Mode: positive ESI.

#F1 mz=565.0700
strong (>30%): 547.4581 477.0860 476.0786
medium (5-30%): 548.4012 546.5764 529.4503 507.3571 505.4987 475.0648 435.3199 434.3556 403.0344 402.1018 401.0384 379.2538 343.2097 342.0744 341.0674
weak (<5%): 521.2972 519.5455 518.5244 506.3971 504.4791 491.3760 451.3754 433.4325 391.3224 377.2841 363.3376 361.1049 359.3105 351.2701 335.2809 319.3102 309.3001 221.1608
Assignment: Reads as siloxane background ion. This scan alone may not settle the call. Estimated probability 0.93. Retention time: 14.3 min.

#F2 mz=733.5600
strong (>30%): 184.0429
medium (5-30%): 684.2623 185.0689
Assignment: Best ion formula, uncertain: C41H79N2NaO5P+. Another ion of the same compound would help confirm this. Estimated probability 0.65. Retention time: 18.7 min.

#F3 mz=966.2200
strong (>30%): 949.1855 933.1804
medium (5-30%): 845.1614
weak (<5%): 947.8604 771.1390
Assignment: Reads as siloxane background ion. This scan alone may not settle the call. Estimated probability 0.93. Retention time: 23.4 min.

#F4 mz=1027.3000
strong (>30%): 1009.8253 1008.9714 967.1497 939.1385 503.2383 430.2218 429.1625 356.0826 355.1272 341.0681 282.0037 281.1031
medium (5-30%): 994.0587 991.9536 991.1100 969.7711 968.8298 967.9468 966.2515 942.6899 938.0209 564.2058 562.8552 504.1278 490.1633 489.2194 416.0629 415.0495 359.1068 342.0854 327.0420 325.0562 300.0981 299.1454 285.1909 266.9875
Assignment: Reads as siloxane background ion. This scan alone may not settle the call. Estimated probability 0.93. Retention time: 24.8 min.

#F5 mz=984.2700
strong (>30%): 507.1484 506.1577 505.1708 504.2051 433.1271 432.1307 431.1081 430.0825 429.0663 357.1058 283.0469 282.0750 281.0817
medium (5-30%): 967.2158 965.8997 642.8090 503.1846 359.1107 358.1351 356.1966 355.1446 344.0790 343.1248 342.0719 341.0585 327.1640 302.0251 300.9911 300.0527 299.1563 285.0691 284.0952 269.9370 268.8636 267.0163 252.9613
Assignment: Reads as siloxane background ion. This scan alone may not settle the call. Estimated probability 0.93. Retention time: 24.8 min.

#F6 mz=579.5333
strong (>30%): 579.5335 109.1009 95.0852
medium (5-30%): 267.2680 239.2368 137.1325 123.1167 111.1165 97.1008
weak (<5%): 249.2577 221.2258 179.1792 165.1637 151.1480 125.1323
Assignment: Best ion formula, uncertain: C37H71O4+. Retention time: 29.6 min.

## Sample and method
Instrument: LTQ Velos ETD
Study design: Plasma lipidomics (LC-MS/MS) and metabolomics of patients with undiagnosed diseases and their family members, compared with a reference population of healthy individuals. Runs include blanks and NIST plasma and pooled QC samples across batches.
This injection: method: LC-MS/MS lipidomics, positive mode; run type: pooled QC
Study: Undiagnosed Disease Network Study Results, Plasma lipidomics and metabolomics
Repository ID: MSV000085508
